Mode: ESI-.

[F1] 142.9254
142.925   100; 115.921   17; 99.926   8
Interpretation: Ion formula probably C3BrN2-. RT 7.7 min. Energy setting: 40.

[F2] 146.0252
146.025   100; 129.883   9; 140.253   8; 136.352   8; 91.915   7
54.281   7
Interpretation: Ion formula probably C8H4NO2-. A better scan would help confirm this. RT 7.7 min. Energy setting: 40.

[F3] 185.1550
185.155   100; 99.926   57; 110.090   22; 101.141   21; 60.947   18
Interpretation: Composition C11H21O2-; not identified further. RT 7.7 min. Energy setting: 40.

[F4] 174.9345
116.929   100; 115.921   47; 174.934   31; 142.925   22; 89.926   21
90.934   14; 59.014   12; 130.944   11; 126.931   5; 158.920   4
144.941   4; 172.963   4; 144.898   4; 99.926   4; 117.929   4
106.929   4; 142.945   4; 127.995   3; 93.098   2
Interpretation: Likely inorganic or metal-containing ion. (p = 0.80) The spectrum may be mixed. RT 7.8 min. Energy setting: 40.

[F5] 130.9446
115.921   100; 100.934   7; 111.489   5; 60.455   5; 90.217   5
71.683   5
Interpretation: Likely inorganic or metal-containing ion. (p = 0.80). RT 7.8 min. Energy setting: 40.

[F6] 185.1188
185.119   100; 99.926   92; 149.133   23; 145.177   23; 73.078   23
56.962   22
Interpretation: Composition C10H17O3-; not identified further. The spectrum may be mixed. RT 7.8 min. Energy setting: 40.

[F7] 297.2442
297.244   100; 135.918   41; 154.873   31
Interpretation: Ion formula probably C18H33O3-. A better scan would help confirm this. RT 7.8 min. Energy setting: 40.

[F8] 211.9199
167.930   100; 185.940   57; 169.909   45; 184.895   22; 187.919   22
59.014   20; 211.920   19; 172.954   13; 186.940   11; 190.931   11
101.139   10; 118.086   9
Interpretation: Likely inorganic or metal-containing ion. (p = 0.80). RT 7.8 min. Energy setting: 40.

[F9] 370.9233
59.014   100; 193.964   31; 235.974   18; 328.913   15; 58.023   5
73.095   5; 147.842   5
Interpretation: Likely inorganic or metal-containing ion. (p = 0.80). RT 7.8 min. Energy setting: 40.

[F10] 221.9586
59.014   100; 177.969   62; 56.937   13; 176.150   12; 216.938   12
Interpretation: Neutral losses: CO2 to 177.969. Formula: undetermined. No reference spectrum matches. RT 7.8 min. Energy setting: 40.

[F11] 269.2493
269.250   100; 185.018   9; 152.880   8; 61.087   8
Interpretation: Composition C17H33O2-; not identified further. RT 7.9 min. Energy setting: 40.

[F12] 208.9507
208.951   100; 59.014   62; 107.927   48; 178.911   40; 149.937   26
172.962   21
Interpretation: Likely inorganic or metal-containing ion. (p = 0.80). RT 7.9 min. Energy setting: 40.

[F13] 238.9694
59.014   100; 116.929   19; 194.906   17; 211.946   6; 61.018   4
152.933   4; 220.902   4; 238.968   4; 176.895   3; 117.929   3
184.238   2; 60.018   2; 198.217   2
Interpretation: Formula candidates: C6H7O6S2- (score 0.51, explains 41%). If right, neutral C6H8O6S2, [M-H]-. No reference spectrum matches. RT 7.9 min. Energy setting: 40.

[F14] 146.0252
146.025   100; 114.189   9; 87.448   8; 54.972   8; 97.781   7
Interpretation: Composition C8H4NO2-; not identified further. A better scan would help confirm this. RT 7.9 min. Energy setting: 40.

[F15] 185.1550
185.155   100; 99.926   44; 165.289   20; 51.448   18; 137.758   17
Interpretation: Ion formula probably C11H21O2-. A better scan would help confirm this. RT 7.9 min. Energy setting: 40.

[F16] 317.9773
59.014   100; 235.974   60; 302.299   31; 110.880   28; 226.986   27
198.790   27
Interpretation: Reads as salt cluster ion (C6H11NO8PNaK-). (p = 0.84). RT 7.9 min. Energy setting: 40.

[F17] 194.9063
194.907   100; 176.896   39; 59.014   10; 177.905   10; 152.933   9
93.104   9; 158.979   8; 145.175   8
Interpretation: Likely inorganic or metal-containing ion. (p = 0.80). RT 8.0 min. Energy setting: 40.

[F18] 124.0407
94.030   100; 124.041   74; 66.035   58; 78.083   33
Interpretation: Ion C6H6NO2-, likely [M-H]- of C6H7NO2; structure open. (p = 0.89). RT 8.0 min. Energy setting: 40.
Peak formulas, by exact mass: 124.041 C6H6NO2- (precursor); 94.030 C5H4NO-; 66.035 C4H4N-
Structure candidates for C6H7NO2 [M-H]-, most likely first: 0.12 5-(hydroxymethyl)-1H-pyrrole-2-carbaldehyde, O=Cc1ccc(CO)[nH]1; 0.06 2-hydroxy-1-(1H-pyrrol-2-yl)ethanone, O=C(CO)c1ccc[nH]1 (in silico); 0.04 6-(hydroxymethyl)pyridin-3-ol, OCc1ccc(O)cn1; 0.78 none of these

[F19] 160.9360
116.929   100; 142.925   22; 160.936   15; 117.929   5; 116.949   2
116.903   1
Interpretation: Likely inorganic or metal-containing ion. (p = 0.80). RT 8.0 min. Energy setting: 40.

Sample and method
Species: Mus musculus
Mass spectrometer: Thermo Q Exactive HF hybrid Orbitrap
Strain: FVB129 (wild-type control for FMR1)
Material: anterior cingulate cortex
Genotype: wild type
Sample metadata: sample source: Anterior Cingulate Cortex; treatment: WT; chromatography: Reversed phase; Thermo Hypersil GOLD aQ (100 x 2.1mm,1.9um)
Title: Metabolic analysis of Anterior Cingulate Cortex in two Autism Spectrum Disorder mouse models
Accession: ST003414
